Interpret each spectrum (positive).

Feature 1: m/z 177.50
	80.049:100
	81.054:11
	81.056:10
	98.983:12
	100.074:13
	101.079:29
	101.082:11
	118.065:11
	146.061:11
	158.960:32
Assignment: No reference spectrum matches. Formula: undetermined. tR 1.6 min.

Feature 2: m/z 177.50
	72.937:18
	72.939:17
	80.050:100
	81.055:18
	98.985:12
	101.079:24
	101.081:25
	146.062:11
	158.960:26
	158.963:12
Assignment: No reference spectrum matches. Formula: undetermined. tR 1.7 min.

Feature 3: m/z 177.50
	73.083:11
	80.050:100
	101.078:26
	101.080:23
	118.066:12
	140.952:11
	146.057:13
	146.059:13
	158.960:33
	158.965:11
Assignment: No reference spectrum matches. Formula: undetermined. tR 1.6 min.

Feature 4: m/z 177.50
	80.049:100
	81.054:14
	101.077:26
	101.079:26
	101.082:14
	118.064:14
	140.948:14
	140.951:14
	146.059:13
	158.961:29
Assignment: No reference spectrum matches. Formula: undetermined. tR 1.7 min.

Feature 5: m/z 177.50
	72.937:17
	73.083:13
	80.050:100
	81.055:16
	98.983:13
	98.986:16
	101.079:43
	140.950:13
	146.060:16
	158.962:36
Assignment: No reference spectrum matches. Formula: undetermined. tR 1.7 min.

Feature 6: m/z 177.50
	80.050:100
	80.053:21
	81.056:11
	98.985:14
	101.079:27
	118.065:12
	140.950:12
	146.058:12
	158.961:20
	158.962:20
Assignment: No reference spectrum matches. Formula: undetermined. tR 1.6 min.

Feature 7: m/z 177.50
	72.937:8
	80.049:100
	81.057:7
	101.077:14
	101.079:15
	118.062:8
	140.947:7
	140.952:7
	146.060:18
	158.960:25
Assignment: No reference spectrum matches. Formula: undetermined. tR 1.6 min.

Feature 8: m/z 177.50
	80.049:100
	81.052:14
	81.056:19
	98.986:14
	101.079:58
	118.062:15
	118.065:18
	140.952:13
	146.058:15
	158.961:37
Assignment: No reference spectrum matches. Formula: undetermined. tR 1.7 min.

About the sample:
Method: in-house method, reversed-phase LC-HRMS
Run type: blank
Tags: Network
